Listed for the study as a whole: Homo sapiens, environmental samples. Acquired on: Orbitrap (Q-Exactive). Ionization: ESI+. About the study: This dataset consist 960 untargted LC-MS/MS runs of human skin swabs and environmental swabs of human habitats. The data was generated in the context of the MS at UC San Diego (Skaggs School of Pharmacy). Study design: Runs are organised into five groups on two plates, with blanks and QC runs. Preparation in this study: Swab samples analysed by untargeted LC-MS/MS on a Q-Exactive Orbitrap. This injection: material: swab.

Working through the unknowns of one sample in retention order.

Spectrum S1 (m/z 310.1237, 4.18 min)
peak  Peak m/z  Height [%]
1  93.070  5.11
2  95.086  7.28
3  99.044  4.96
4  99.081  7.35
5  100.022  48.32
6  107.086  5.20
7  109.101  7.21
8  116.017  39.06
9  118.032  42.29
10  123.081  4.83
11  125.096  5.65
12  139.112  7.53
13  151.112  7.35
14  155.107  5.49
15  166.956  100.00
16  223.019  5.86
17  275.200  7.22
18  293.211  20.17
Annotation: Low-mass fragments fit 109.101 C8H13+, 107.086 C8H11+, 99.081 C6H11O+, 95.086 C7H11+, 93.070 C7H9+. No confident formula. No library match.

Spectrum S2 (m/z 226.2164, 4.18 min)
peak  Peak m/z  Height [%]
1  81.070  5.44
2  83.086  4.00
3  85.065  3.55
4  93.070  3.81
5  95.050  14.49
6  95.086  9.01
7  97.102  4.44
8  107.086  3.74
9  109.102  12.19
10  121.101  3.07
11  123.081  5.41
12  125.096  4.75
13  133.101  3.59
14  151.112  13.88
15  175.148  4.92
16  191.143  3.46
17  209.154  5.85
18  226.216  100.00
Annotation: Tentative composition C14H28NO+. This scan alone may not settle the call. Confidence 0.81.
Annotated peaks: 81.070: C6H9+; 83.086: C6H11+; 85.065: C5H9O+; 93.070: C7H9+; 95.050: C6H7O+; 95.086: C7H11+; 97.102: C7H13+; 107.086: C8H11+; 109.102: C8H13+; 121.101: C9H13+; 226.216: C14H28NO+ (precursor)

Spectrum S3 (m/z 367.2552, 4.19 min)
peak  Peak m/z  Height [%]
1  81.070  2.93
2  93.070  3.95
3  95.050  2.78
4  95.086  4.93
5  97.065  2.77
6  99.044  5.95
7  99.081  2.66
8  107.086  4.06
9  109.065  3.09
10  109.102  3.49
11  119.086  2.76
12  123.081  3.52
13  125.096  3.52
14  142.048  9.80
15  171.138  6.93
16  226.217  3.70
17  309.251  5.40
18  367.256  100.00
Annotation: Likely formula C18H36N2O4 ([M+Na]+, ion C18H36N2NaO4+). Confidence 0.85.
Chance of each structure for C18H36N2O4 [M+Na]+: 45% CCCCCCCCCCCC(=O)NCCN(CCO)CC(=O)O; 55% not listed
Annotated peaks: 81.070: C6H9+; 93.070: C7H9+; 95.050: C6H7O+; 95.086: C7H11+; 97.065: C6H9O+; 99.044: C5H7O2+; 99.081: C6H11O+; 107.086: C8H11+; 109.065: C7H9O+; 109.102: C8H13+; 119.086: C9H11+; 142.048: C4H9NNaO3+; 171.138: C10H19O2+; 226.217: C14H28NO+; 309.251: C16H34N2NaO2+ loss of C2H2O2; 367.256: C18H36N2NaO4+ (precursor)

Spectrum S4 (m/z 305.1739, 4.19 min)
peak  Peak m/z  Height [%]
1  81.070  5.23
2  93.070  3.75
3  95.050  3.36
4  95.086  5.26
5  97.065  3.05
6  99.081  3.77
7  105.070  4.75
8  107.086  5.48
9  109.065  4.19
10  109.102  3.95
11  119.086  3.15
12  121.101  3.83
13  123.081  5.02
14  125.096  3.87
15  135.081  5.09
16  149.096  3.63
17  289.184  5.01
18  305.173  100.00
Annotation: Tentative composition C16H26NaO4+. Another ion of the same compound would help confirm this. Confidence 0.75.
Annotated peaks: 81.070: C6H9+; 93.070: C7H9+; 95.050: C6H7O+; 95.086: C7H11+; 97.065: C6H9O+; 99.081: C6H11O+; 105.070: C8H9+; 107.086: C8H11+; 109.065: C7H9O+; 109.102: C8H13+; 119.086: C9H11+; 121.101: C9H13+; 149.096: C10H13O+; 305.173: C16H26NaO4+ (precursor)

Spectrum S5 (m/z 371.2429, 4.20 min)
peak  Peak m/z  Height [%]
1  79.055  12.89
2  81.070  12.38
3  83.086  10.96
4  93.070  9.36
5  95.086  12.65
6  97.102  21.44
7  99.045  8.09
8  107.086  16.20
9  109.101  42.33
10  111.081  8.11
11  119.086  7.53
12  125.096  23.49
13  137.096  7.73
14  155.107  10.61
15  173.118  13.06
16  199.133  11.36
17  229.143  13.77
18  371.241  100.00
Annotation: Tentative composition C20H35O6+. This scan alone may not settle the call. Confidence 0.81.
Annotated peaks: 79.055: C6H7+; 81.070: C6H9+; 83.086: C6H11+; 93.070: C7H9+; 95.086: C7H11+; 97.102: C7H13+; 99.045: C5H7O2+; 107.086: C8H11+; 109.101: C8H13+; 111.081: C7H11O+; 119.086: C9H11+; 137.096: C9H13O+; 155.107: C9H15O2+; 173.118: C9H17O3+; 199.133: C11H19O3+; 229.143: C12H21O4+; 371.241: C20H35O6+ (precursor)

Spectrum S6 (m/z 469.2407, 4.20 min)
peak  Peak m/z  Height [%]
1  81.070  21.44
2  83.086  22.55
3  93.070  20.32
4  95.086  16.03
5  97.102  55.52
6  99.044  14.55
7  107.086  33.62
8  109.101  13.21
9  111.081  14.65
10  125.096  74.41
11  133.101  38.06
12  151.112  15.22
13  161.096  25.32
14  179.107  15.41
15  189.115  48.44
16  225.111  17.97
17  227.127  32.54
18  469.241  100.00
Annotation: Likely formula C22H38O9 ([M+Na]+, ion C22H38NaO9+). This scan alone may not settle the call. Confidence 0.84.
Annotated peaks: 81.070: C6H9+; 83.086: C6H11+; 93.070: C7H9+; 95.086: C7H11+; 97.102: C7H13+; 99.044: C5H7O2+; 107.086: C8H11+; 109.101: C8H13+; 111.081: C7H11O+; 133.101: C10H13+; 151.112: C10H15O+; 161.096: C11H13O+; 179.107: C11H15O2+; 225.111: C12H17O4+; 227.127: C12H19O4+; 469.241: C22H38NaO9+ (precursor)

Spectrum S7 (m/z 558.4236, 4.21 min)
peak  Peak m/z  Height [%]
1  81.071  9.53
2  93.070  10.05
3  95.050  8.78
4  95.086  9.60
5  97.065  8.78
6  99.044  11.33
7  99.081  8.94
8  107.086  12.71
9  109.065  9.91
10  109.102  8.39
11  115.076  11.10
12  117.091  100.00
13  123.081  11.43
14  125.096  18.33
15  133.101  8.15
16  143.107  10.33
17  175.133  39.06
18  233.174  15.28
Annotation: Likely PPG (9), CC(O)COC(C)COC(C)COC(C)COC(C)COC(C)COC(C)COC(C)COC(C)CO (C27H56O10, [M+NH4]+). Confidence 0.81.
Chance of each structure for C27H56O10 [M+NH4]+: 81% PPG (9), CC(O)COC(C)COC(C)COC(C)COC(C)COC(C)COC(C)COC(C)COC(C)CO; 19% not listed
Annotated peaks: 81.071: C6H9+; 93.070: C7H9+; 95.050: C6H7O+; 95.086: C7H11+; 97.065: C6H9O+; 99.044: C5H7O2+; 99.081: C6H11O+; 107.086: C8H11+; 109.065: C7H9O+; 109.102: C8H13+; 115.076: C6H11O2+; 117.091: C6H13O2+; 133.101: C10H13+; 143.107: C8H15O2+; 175.133: C9H19O3+; 233.174: C12H25O4+

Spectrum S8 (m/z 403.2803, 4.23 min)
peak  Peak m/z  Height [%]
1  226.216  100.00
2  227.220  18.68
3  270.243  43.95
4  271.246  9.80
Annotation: Tentative composition C20H39N2O6+. Confidence 0.67.
Chance of each structure for C20H38N2O6 [M+H]+: 28% CCCCCCCCCCCC(=O)N(CCO)CCN(CC(=O)O)CC(=O)O; 10% CCCCCCCCCCCC(=O)NCCN(CCOCC(=O)O)CC(=O)O; 62% not listed
Annotated peaks: 226.216: C14H28NO+; 270.243: C16H32NO2+

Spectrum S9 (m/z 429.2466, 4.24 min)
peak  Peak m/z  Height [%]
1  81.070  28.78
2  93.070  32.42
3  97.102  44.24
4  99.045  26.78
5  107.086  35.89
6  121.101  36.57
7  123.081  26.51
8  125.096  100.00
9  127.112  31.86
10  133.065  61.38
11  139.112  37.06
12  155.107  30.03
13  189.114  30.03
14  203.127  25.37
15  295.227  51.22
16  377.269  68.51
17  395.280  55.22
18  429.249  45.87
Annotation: Ion formula C22H37O8+; adduct and structure open. This scan alone may not settle the call. Confidence 0.94.
Annotated peaks: 81.070: C6H9+; 93.070: C7H9+; 97.102: C7H13+; 99.045: C5H7O2+; 107.086: C8H11+; 121.101: C9H13+; 127.112: C8H15O+; 133.065: C9H9O+; 139.112: C9H15O+; 155.107: C9H15O2+; 203.127: C10H19O4+; 295.227: C18H31O3+; 429.249: C22H37O8+ (precursor)

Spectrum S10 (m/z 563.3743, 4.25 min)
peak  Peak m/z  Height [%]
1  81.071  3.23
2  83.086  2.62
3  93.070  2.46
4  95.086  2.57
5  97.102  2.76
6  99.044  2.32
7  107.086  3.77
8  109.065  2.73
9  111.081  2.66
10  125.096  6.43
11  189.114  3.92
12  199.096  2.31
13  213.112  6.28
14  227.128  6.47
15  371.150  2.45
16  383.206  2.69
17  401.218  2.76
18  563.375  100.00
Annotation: Tentatively PPG (9), CC(O)COC(C)COC(C)COC(C)COC(C)COC(C)COC(C)COC(C)COC(C)CO or a related isomer (C27H56O10, [M+Na]+). Another ion of the same compound would help confirm this. Confidence 0.55.
Annotated peaks: 81.071: C6H9+; 83.086: C6H11+; 93.070: C7H9+; 95.086: C7H11+; 97.102: C7H13+; 99.044: C5H7O2+; 107.086: C8H11+; 109.065: C7H9O+; 111.081: C7H11O+; 199.096: C10H15O4+; 213.112: C11H17O4+; 227.128: C12H19O4+; 563.375: C27H56NaO10+ (precursor)

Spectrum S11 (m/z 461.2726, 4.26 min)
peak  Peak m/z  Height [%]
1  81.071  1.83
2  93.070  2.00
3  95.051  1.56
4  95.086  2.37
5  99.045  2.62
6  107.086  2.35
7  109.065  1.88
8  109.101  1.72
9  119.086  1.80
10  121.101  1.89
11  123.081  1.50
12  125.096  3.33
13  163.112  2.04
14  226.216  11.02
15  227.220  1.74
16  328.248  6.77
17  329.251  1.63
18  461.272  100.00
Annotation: Low-mass fragments fit 121.101 C9H13+, 119.086 C9H11+, 109.101 C8H13+, 109.065 C7H9O+, 107.086 C8H11+, 99.045 C5H7O2+, 95.086 C7H11+, 93.070 C7H9+, 81.071 C6H9+. No confident formula. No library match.

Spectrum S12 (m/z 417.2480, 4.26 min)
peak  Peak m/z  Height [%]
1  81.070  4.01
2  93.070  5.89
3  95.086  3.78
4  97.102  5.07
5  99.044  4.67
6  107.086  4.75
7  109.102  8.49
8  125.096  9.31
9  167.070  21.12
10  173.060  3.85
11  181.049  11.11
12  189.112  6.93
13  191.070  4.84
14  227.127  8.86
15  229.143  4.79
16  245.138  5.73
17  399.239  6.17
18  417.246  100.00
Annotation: Low-mass fragments fit 109.102 C8H13+, 107.086 C8H11+, 99.044 C5H7O2+, 97.102 C7H13+, 95.086 C7H11+, 93.070 C7H9+, 81.070 C6H9+. No confident formula. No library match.

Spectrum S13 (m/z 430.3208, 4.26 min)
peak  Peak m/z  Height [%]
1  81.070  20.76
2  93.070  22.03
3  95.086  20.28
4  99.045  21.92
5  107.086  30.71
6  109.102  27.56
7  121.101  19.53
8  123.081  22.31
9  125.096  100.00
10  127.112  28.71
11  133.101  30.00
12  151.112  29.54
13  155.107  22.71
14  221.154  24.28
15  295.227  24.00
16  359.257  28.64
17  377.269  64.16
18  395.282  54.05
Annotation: Low-mass fragments fit 133.101 C10H13+, 127.112 C8H15O+, 121.101 C9H13+, 109.102 C8H13+, 107.086 C8H11+, 99.045 C5H7O2+, 95.086 C7H11+, 93.070 C7H9+, 81.070 C6H9+. No confident formula. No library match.

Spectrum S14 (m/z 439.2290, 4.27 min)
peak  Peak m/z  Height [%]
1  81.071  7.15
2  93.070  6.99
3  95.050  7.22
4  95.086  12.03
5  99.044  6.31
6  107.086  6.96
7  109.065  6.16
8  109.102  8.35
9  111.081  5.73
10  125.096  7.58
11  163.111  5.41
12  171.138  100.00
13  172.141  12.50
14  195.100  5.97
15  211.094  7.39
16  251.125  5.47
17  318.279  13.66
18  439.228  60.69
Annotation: Likely formula C21H36O8 ([M+Na]+, ion C21H36NaO8+). This scan alone may not settle the call. Confidence 0.84.
Annotated peaks: 81.071: C6H9+; 93.070: C7H9+; 95.050: C6H7O+; 95.086: C7H11+; 99.044: C5H7O2+; 107.086: C8H11+; 109.065: C7H9O+; 109.102: C8H13+; 111.081: C7H11O+; 163.111: C11H15O+; 171.138: C10H19O2+; 195.100: C9H16NaO3+; 211.094: C9H16NaO4+; 251.125: C12H20NaO4+; 439.228: C21H36NaO8+ (precursor)

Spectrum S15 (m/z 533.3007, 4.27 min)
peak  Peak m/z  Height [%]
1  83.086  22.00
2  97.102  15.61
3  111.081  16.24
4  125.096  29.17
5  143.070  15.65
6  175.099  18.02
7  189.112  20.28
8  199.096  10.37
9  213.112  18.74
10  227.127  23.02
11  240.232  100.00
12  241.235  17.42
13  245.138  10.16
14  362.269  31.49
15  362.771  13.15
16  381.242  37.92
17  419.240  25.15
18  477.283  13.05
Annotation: Low-mass fragments fit 111.081 C7H11O+, 97.102 C7H13+, 83.086 C6H11+. Candidate ion formulas, none certain: C32H41N2O5+ (82% of fragment height). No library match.

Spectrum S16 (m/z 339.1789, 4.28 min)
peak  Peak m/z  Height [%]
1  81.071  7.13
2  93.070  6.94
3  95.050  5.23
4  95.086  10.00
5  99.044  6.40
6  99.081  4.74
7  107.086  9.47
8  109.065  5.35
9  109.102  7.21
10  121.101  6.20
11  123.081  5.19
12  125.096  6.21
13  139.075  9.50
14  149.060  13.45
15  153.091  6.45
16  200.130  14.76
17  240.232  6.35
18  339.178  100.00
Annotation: Low-mass fragments fit 121.101 C9H13+, 109.102 C8H13+, 109.065 C7H9O+, 107.086 C8H11+, 99.081 C6H11O+, 99.044 C5H7O2+, 95.086 C7H11+, 95.050 C6H7O+, 93.070 C7H9+, 81.071 C6H9+. Candidate ion formulas, none certain: C12H28N4O5P+ (95% of fragment height). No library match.

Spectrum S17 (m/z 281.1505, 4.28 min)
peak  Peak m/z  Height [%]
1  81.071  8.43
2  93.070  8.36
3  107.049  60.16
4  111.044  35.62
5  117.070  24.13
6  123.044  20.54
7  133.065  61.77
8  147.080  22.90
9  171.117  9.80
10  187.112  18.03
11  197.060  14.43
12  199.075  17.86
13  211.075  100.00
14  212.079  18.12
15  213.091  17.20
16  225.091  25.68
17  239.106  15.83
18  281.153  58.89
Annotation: Candidate ion formulas, none certain: C14H21N2O4+ (75% of fragment height). If right, neutral C14H20N2O4, [M+H]+. Assuming C14H21N2O4+: peaks explained: 199.075 C13H11O2+, 187.112 C13H15O+, 171.117 C13H15+, 147.080 C10H11O+, 133.065 C9H9O+, 123.044 C7H7O2+, 117.070 C9H9+, 111.044 C6H7O2+, 107.049 C7H7O+, 93.070 C7H9+, 81.071 C6H9+. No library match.

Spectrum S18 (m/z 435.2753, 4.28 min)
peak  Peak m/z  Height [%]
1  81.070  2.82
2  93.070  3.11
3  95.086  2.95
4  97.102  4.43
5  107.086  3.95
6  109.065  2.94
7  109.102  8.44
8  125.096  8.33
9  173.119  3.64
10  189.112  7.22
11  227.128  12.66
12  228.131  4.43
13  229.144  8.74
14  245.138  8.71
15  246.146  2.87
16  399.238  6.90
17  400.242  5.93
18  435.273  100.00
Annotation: Candidate ion formulas, none certain: C25H39O6+ (76% of fragment height). Assuming C25H39O6+: fragment formulas: 245.138 C12H21O5+, 229.144 C12H21O4+, 227.128 C12H19O4+, 189.112 C9H17O4+, 109.102 C8H13+, 109.065 C7H9O+, 107.086 C8H11+, 97.102 C7H13+, 95.086 C7H11+, 93.070 C7H9+, 81.070 C6H9+. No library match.

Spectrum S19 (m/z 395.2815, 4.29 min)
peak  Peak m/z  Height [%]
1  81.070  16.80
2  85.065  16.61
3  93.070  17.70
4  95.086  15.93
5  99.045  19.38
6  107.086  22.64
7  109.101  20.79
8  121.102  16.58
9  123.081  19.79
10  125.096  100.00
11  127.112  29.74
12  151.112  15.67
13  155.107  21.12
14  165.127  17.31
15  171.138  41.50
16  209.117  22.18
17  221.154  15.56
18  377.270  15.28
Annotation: Neutral losses: H2O to 377.270. Low-mass fragments fit 127.112 C8H15O+, 121.102 C9H13+, 109.101 C8H13+, 107.086 C8H11+, 99.045 C5H7O2+, 95.086 C7H11+, 93.070 C7H9+, 85.065 C5H9O+, 81.070 C6H9+. No confident formula. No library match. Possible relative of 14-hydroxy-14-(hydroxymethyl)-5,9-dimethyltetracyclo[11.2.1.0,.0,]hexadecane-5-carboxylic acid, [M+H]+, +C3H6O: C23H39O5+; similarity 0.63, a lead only.

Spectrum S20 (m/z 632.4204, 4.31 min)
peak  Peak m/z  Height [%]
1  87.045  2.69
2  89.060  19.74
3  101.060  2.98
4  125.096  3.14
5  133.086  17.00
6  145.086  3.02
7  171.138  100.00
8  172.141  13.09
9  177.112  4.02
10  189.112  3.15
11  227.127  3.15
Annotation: Likely formula C29H58O13 ([M+NH4]+, ion C29H62NO13+). This scan alone may not settle the call. Confidence 0.84.
Chance of each structure for C29H58O13 [M+NH4]+: 7% CCCCCCCC(=O)OCCOCCOCCOCCOCCOCC(O)COCCOCCOCCOCCO (in silico); 5% CCCCCCCC(=O)OCCOCCOCCOCCOCCOCCOCCOCCOCCOCC(O)CO (in silico); 88% not listed
Annotated peaks: 89.060: C4H9O2+; 133.086: C6H13O3+; 171.138: C10H19O2+; 177.112: C8H17O4+

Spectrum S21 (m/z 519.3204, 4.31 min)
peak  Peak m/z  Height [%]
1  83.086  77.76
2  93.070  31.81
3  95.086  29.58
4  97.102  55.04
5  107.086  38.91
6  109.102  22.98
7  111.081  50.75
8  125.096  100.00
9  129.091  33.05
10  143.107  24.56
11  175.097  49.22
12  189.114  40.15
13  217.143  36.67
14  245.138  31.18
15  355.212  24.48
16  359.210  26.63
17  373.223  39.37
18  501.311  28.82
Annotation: Neutral losses: H2O to 501.311. Low-mass fragments fit 143.107 C8H15O2+, 129.091 C7H13O2+, 111.081 C7H11O+, 109.102 C8H13+, 107.086 C8H11+, 97.102 C7H13+, 95.086 C7H11+, 93.070 C7H9+, 83.086 C6H11+. Candidate ion formulas, none certain: C25H48N2O7P+ (100% of fragment height). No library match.

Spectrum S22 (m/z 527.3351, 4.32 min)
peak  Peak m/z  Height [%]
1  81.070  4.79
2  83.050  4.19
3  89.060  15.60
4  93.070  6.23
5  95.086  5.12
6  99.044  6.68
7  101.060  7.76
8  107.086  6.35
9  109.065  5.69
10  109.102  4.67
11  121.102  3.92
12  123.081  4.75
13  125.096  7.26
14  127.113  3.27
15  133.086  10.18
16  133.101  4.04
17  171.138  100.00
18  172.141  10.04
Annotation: Likely formula C30H48O6 ([M+Na]+, ion C30H48NaO6+). This scan alone may not settle the call. Confidence 0.90.
Annotated peaks: 81.070: C6H9+; 83.050: C5H7O+; 93.070: C7H9+; 95.086: C7H11+; 99.044: C5H7O2+; 101.060: C5H9O2+; 107.086: C8H11+; 109.065: C7H9O+; 109.102: C8H13+; 133.101: C10H13+; 171.138: C10H19O2+

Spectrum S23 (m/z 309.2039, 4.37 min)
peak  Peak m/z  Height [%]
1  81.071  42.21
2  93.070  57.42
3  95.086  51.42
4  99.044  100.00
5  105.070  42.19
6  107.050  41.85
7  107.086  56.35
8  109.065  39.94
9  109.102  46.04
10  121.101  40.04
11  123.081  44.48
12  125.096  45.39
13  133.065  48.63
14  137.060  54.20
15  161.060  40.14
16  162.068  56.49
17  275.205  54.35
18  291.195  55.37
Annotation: Likely formula C18H28O4 ([M+H]+, ion C18H29O4+). Confidence 0.83.
Annotated peaks: 81.071: C6H9+; 93.070: C7H9+; 95.086: C7H11+; 99.044: C5H7O2+; 105.070: C8H9+; 107.050: C7H7O+; 107.086: C8H11+; 109.065: C7H9O+; 109.102: C8H13+; 121.101: C9H13+; 133.065: C9H9O+; 137.060: C8H9O2+; 161.060: C10H9O2+; 162.068: C10H10O2+•; 291.195: C18H27O3+ loss of H2O

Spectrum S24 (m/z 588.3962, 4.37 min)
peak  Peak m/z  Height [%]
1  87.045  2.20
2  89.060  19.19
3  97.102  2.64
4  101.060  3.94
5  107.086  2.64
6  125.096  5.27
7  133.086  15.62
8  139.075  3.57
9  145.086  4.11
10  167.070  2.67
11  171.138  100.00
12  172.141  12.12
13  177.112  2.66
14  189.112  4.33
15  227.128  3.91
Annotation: Tentatively CCCCCCCC(=O)OCCOCCOCCOCCOCC(O)COCCOCCOCCOCCO or a related isomer (C27H54O12, [M+NH4]+). Confidence 0.51.
Chance of each structure for C27H54O12 [M+NH4]+: 30% CCCCCCCC(=O)OCCOCCOCCOCCOCC(O)COCCOCCOCCOCCO; 3% CCCCCCCC(=O)OCCOCC(O)COCCOCCOCCOCCOCCOCCOCCO (in silico); 67% not listed
Annotated peaks: 89.060: C4H9O2+; 133.086: C6H13O3+; 145.086: C7H13O3+; 171.138: C10H19O2+; 189.112: C9H17O4+

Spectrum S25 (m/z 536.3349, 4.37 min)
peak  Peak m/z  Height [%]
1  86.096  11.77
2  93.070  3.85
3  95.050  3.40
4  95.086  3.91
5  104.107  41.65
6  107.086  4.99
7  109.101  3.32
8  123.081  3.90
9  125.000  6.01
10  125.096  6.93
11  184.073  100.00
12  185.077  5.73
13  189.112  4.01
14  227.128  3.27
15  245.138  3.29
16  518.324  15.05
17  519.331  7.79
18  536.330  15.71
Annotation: A weak lead: LPC 18:2;O, C26H50NO8P, [M+H]+. Confidence 0.81.
Annotated peaks: 86.096: C5H12N+; 104.107: C5H14NO+; 107.086: C8H11+; 125.000: C2H6O4P+; 184.073: C5H15NO4P+; 189.112: C9H17O4+; 518.324: C26H49NO7P+ loss of H2O; 536.330: C26H51NO8P+ (precursor)
